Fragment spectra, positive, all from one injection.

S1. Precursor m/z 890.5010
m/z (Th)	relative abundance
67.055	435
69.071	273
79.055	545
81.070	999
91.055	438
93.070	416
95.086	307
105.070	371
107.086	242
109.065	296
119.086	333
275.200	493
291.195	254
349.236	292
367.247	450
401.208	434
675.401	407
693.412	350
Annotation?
Low-mass fragments fit 119.086 C9H11+, 109.065 C7H9O+, 107.086 C8H11+, 105.070 C8H9+, 95.086 C7H11+, 93.070 C7H9+, 91.055 C7H7+, 81.070 C6H9+, 79.055 C6H7+, 69.071 C5H9+, 67.055 C5H7+. CE 27.5.

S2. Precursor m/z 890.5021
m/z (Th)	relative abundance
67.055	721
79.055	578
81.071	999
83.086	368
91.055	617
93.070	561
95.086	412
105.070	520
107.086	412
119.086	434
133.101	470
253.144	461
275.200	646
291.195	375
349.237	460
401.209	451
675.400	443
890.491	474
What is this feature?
Low-mass fragments fit 133.101 C10H13+, 119.086 C9H11+, 107.086 C8H11+, 105.070 C8H9+, 95.086 C7H11+, 93.070 C7H9+, 91.055 C7H7+, 83.086 C6H11+, 81.071 C6H9+, 79.055 C6H7+, 67.055 C5H7+. CE 27.5.

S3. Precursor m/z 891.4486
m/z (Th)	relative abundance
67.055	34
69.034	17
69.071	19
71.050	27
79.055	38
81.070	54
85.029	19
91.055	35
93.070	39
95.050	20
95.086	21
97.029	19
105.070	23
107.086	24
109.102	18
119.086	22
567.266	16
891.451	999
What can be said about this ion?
Low-mass fragments fit 119.086 C9H11+, 109.102 C8H13+, 107.086 C8H11+, 105.070 C8H9+, 97.029 C5H5O2+, 95.086 C7H11+, 95.050 C6H7O+, 93.070 C7H9+, 91.055 C7H7+, 85.029 C4H5O2+, 81.070 C6H9+, 79.055 C6H7+, 71.050 C4H7O+, 69.071 C5H9+, 69.034 C4H5O+, 67.055 C5H7+. CE 27.5.

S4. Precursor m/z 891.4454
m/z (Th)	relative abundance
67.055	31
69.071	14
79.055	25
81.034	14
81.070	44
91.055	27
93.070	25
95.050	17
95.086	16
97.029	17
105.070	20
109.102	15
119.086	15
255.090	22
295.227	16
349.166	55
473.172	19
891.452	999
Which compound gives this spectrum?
Low-mass fragments fit 119.086 C9H11+, 109.102 C8H13+, 105.070 C8H9+, 97.029 C5H5O2+, 95.086 C7H11+, 95.050 C6H7O+, 93.070 C7H9+, 91.055 C7H7+, 81.070 C6H9+, 81.034 C5H5O+, 79.055 C6H7+, 69.071 C5H9+, 67.055 C5H7+. CE 27.5.

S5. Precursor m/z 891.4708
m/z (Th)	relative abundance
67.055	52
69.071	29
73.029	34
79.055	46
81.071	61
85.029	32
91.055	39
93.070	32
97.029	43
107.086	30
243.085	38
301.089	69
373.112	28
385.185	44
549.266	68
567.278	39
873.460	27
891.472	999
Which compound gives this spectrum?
Tentative composition C45H72NaO16+. (p = 0.63). CE 27.5.
Annotated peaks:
891.472 C45H72NaO16+ (precursor)
873.460 C45H70NaO15+
549.266 C27H42NaO10+
301.089 C11H18NaO8+
243.085 C9H16NaO6+
107.086 C8H11+
97.029 C5H5O2+
93.070 C7H9+
91.055 C7H7+
85.029 C4H5O2+
81.071 C6H9+
79.055 C6H7+
73.029 C3H5O2+
69.071 C5H9+
67.055 C5H7+

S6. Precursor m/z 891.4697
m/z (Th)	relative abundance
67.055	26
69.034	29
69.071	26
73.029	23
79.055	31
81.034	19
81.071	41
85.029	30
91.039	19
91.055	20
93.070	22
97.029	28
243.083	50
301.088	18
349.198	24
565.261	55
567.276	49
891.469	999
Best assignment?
Tentative composition C45H72NaO16+. (p = 0.63). CE 27.5.
Annotated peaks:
891.469 C45H72NaO16+ (precursor)
567.276 C27H44NaO11+
565.261 C27H42NaO11+
349.198 C18H30NaO5+
243.083 C9H16NaO6+
97.029 C5H5O2+
93.070 C7H9+
91.055 C7H7+
91.039 C3H7O3+
85.029 C4H5O2+
81.071 C6H9+
81.034 C5H5O+
79.055 C6H7+
73.029 C3H5O2+
69.071 C5H9+
69.034 C4H5O+
67.055 C5H7+

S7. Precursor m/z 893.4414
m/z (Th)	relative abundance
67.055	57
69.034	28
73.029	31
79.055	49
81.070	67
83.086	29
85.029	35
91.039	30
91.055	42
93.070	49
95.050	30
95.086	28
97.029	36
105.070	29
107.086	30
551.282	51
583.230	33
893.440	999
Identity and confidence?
Low-mass fragments fit 107.086 C8H11+, 105.070 C8H9+, 97.029 C5H5O2+, 95.086 C7H11+, 95.050 C6H7O+, 93.070 C7H9+, 91.055 C7H7+, 91.039 C3H7O3+, 85.029 C4H5O2+, 83.086 C6H11+, 81.070 C6H9+, 79.055 C6H7+, 73.029 C3H5O2+, 69.034 C4H5O+, 67.055 C5H7+. CE 27.5.

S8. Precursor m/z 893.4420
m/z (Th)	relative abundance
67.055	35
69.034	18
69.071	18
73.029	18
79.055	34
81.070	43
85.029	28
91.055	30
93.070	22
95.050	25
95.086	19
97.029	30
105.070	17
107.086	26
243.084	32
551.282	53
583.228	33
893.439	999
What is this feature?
Low-mass fragments fit 107.086 C8H11+, 105.070 C8H9+, 97.029 C5H5O2+, 95.086 C7H11+, 95.050 C6H7O+, 93.070 C7H9+, 91.055 C7H7+, 85.029 C4H5O2+, 81.070 C6H9+, 79.055 C6H7+, 73.029 C3H5O2+, 69.071 C5H9+, 67.055 C5H7+. CE 27.5.

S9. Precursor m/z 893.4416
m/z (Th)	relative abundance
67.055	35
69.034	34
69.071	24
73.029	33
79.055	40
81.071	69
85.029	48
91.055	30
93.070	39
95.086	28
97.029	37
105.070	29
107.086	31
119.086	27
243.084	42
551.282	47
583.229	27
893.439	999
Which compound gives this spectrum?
Low-mass fragments fit 119.086 C9H11+, 107.086 C8H11+, 105.070 C8H9+, 97.029 C5H5O2+, 95.086 C7H11+, 93.070 C7H9+, 91.055 C7H7+, 85.029 C4H5O2+, 81.071 C6H9+, 79.055 C6H7+, 73.029 C3H5O2+, 67.055 C5H7+. CE 27.5.

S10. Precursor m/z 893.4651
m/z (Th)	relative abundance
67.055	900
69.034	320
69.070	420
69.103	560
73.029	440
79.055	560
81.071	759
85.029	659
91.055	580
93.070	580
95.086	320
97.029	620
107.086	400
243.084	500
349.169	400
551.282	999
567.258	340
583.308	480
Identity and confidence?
Low-mass fragments fit 107.086 C8H11+, 97.029 C5H5O2+, 95.086 C7H11+, 93.070 C7H9+, 91.055 C7H7+, 85.029 C4H5O2+, 81.071 C6H9+, 79.055 C6H7+, 73.029 C3H5O2+, 69.070 C5H9+, 69.034 C4H5O+, 67.055 C5H7+. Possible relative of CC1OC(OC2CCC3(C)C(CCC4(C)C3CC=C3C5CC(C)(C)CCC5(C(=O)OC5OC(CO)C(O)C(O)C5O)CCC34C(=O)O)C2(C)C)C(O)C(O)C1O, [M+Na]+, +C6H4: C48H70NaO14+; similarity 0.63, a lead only. CE 27.5.

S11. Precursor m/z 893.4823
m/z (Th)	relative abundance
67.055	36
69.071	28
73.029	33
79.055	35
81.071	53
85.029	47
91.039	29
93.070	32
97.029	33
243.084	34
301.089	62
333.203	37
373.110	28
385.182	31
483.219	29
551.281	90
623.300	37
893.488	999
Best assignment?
C45H74NaO16+; most likely C45H74O16 as [M+Na]+. No structure assigned. (p = 0.77). CE 27.5.
Annotated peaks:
893.488 C45H74NaO16+ (precursor)
551.281 C27H44NaO10+
385.182 C17H30NaO8+
373.110 C14H22NaO10+
333.203 C18H30NaO4+
301.089 C11H18NaO8+
243.084 C9H16NaO6+
97.029 C5H5O2+
93.070 C7H9+
91.039 C3H7O3+
85.029 C4H5O2+
81.071 C6H9+
79.055 C6H7+
73.029 C3H5O2+
69.071 C5H9+
67.055 C5H7+

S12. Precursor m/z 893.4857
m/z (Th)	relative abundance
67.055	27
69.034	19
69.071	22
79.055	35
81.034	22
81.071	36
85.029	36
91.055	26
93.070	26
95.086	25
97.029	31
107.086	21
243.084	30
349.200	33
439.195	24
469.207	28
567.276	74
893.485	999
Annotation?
Tentative composition C45H74NaO16+. (p = 0.63). CE 27.5.
Annotated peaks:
893.485 C45H74NaO16+ (precursor)
567.276 C27H44NaO11+
349.200 C18H30NaO5+
243.084 C9H16NaO6+
107.086 C8H11+
97.029 C5H5O2+
95.086 C7H11+
93.070 C7H9+
91.055 C7H7+
85.029 C4H5O2+
81.071 C6H9+
81.034 C5H5O+
79.055 C6H7+
69.071 C5H9+
69.034 C4H5O+
67.055 C5H7+

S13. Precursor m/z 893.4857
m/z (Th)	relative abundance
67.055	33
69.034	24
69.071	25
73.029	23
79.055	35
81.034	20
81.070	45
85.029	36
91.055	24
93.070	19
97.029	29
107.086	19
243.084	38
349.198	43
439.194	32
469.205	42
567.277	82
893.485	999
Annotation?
Tentative composition C45H74NaO16+. (p = 0.63). CE 27.5.
Annotated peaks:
893.485 C45H74NaO16+ (precursor)
567.277 C27H44NaO11+
469.205 C21H34NaO10+
439.194 C20H32NaO9+
349.198 C18H30NaO5+
243.084 C9H16NaO6+
107.086 C8H11+
97.029 C5H5O2+
93.070 C7H9+
91.055 C7H7+
85.029 C4H5O2+
81.070 C6H9+
81.034 C5H5O+
79.055 C6H7+
73.029 C3H5O2+
69.071 C5H9+
69.034 C4H5O+
67.055 C5H7+

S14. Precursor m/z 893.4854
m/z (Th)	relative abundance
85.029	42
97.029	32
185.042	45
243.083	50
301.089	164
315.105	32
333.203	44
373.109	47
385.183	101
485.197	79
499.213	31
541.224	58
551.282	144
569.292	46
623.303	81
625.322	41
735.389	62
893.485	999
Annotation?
C45H74NaO16+; most likely C45H74O16 as [M+Na]+. No structure assigned. (p = 0.73). CE 27.5.
Annotated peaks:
893.485 C45H74NaO16+ (precursor)
623.303 C30H48NaO12+
569.292 C27H46NaO11+
551.282 C27H44NaO10+
541.224 C24H38NaO12+
485.197 C30H29O6+
385.183 C17H30NaO8+
373.109 C14H22NaO10+
333.203 C18H30NaO4+
315.105 C12H20NaO8+
301.089 C11H18NaO8+
243.083 C9H16NaO6+
185.042 C6H10NaO5+
97.029 C5H5O2+
85.029 C4H5O2+

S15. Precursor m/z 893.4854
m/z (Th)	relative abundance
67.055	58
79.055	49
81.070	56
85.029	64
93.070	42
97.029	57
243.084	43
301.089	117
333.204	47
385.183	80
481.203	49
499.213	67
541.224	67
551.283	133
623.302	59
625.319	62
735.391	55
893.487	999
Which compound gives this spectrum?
C45H74NaO16+; most likely C45H74O16 as [M+Na]+. No structure assigned. (p = 0.75). CE 27.5.
Annotated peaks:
893.487 C45H74NaO16+ (precursor)
735.391 C37H60NaO13+
625.319 C30H50NaO12+
623.302 C30H48NaO12+
551.283 C27H44NaO10+
541.224 C24H38NaO12+
385.183 C17H30NaO8+
333.204 C18H30NaO4+
301.089 C11H18NaO8+
243.084 C9H16NaO6+
97.029 C5H5O2+
93.070 C7H9+
85.029 C4H5O2+
81.070 C6H9+
79.055 C6H7+
67.055 C5H7+

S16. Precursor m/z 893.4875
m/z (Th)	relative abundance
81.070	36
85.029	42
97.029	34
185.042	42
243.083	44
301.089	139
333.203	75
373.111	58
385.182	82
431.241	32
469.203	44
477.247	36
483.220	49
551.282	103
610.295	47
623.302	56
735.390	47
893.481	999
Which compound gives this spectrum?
Low-mass fragments fit 97.029 C5H5O2+, 85.029 C4H5O2+, 81.070 C6H9+. CE 27.5.

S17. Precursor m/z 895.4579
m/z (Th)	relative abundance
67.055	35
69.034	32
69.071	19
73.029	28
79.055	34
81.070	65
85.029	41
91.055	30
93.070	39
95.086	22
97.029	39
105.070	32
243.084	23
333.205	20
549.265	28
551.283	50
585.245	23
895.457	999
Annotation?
Low-mass fragments fit 105.070 C8H9+, 97.029 C5H5O2+, 95.086 C7H11+, 93.070 C7H9+, 91.055 C7H7+, 85.029 C4H5O2+, 81.070 C6H9+, 79.055 C6H7+, 69.034 C4H5O+, 67.055 C5H7+. CE 27.5.

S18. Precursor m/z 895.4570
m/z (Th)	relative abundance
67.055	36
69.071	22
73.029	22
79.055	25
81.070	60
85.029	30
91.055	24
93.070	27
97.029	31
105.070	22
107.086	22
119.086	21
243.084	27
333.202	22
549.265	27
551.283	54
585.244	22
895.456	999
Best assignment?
Low-mass fragments fit 119.086 C9H11+, 107.086 C8H11+, 105.070 C8H9+, 97.029 C5H5O2+, 93.070 C7H9+, 91.055 C7H7+, 85.029 C4H5O2+, 81.070 C6H9+, 79.055 C6H7+, 73.029 C3H5O2+, 69.071 C5H9+, 67.055 C5H7+. CE 27.5.

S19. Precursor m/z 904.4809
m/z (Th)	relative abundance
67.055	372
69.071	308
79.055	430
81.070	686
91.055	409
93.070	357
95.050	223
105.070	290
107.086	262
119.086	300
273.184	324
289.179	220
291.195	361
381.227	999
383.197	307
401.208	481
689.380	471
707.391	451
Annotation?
Low-mass fragments fit 119.086 C9H11+, 107.086 C8H11+, 105.070 C8H9+, 95.050 C6H7O+, 93.070 C7H9+, 91.055 C7H7+, 81.070 C6H9+, 79.055 C6H7+, 69.071 C5H9+, 67.055 C5H7+. CE 27.5.

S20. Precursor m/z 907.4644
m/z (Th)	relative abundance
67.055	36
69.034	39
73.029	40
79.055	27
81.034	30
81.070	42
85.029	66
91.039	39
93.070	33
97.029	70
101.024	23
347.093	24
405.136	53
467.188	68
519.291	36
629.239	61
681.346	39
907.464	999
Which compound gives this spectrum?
C45H72NaO17+; most likely C45H72O17 as [M+Na]+. No structure assigned. (p = 0.85). CE 27.5.
Annotated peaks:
907.464 C45H72NaO17+ (precursor)
681.346 C33H54NaO13+
467.188 C21H32NaO10+
405.136 C15H26NaO11+
347.093 C21H15O5+
101.024 C4H5O3+
97.029 C5H5O2+
93.070 C7H9+
91.039 C3H7O3+
85.029 C4H5O2+
81.070 C6H9+
81.034 C5H5O+
79.055 C6H7+
73.029 C3H5O2+
69.034 C4H5O+
67.055 C5H7+

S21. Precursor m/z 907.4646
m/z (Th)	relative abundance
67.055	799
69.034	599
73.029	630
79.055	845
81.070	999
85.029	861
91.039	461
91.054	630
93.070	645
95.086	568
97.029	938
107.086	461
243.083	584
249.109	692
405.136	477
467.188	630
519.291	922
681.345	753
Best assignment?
C45H72NaO17+; most likely C45H72O17 as [M+Na]+. No structure assigned. (p = 0.85). CE 27.5.
Annotated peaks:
681.345 C33H54NaO13+
519.291 C27H44NaO8+
405.136 C15H26NaO11+
249.109 C12H18NaO4+
243.083 C9H16NaO6+
107.086 C8H11+
97.029 C5H5O2+
95.086 C7H11+
93.070 C7H9+
91.054 C7H7+
91.039 C3H7O3+
85.029 C4H5O2+
81.070 C6H9+
79.055 C6H7+
73.029 C3H5O2+
69.034 C4H5O+
67.055 C5H7+

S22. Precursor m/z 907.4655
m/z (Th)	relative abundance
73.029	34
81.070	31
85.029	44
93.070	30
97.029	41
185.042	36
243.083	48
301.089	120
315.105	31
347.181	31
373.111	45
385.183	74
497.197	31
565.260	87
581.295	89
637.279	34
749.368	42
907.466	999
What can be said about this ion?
Tentative composition C45H72NaO17+. (p = 0.84). CE 27.5.
Annotated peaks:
907.466 C45H72NaO17+ (precursor)
565.260 C27H42NaO11+
497.197 C31H29O6+
385.183 C17H30NaO8+
373.111 C14H22NaO10+
347.181 C27H23+
315.105 C12H20NaO8+
301.089 C11H18NaO8+
243.083 C9H16NaO6+
185.042 C6H10NaO5+
97.029 C5H5O2+
93.070 C7H9+
85.029 C4H5O2+
81.070 C6H9+
73.029 C3H5O2+

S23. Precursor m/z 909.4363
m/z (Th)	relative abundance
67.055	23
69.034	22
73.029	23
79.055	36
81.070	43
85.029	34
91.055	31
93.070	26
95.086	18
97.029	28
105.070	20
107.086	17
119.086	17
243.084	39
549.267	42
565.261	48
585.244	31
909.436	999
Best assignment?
Low-mass fragments fit 119.086 C9H11+, 107.086 C8H11+, 105.070 C8H9+, 97.029 C5H5O2+, 95.086 C7H11+, 93.070 C7H9+, 91.055 C7H7+, 85.029 C4H5O2+, 81.070 C6H9+, 79.055 C6H7+, 73.029 C3H5O2+, 69.034 C4H5O+, 67.055 C5H7+. CE 27.5.

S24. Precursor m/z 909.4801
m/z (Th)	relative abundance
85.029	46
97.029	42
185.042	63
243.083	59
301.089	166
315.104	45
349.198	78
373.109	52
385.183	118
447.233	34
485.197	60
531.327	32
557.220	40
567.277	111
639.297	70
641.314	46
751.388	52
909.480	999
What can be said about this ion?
C45H74NaO17+; most likely C45H74O17 as [M+Na]+. No structure assigned. (p = 0.76). CE 27.5.
Annotated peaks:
909.480 C45H74NaO17+ (precursor)
641.314 C30H50NaO13+
639.297 C30H48NaO13+
567.277 C27H44NaO11+
557.220 C24H38NaO13+
485.197 C30H29O6+
447.233 C32H31O2+
385.183 C17H30NaO8+
373.109 C14H22NaO10+
349.198 C18H30NaO5+
315.104 C12H20NaO8+
301.089 C11H18NaO8+
243.083 C9H16NaO6+
185.042 C6H10NaO5+
97.029 C5H5O2+
85.029 C4H5O2+

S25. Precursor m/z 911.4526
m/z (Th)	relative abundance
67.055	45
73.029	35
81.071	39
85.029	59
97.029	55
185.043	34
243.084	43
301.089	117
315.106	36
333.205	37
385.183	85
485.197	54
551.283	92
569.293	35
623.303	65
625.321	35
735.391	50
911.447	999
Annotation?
Low-mass fragments fit 97.029 C5H5O2+, 85.029 C4H5O2+, 81.071 C6H9+, 73.029 C3H5O2+, 67.055 C5H7+. CE 27.5.

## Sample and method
Organism listed for the study: Aconitum carmichaelii
Acquired on: Q Exactive
Data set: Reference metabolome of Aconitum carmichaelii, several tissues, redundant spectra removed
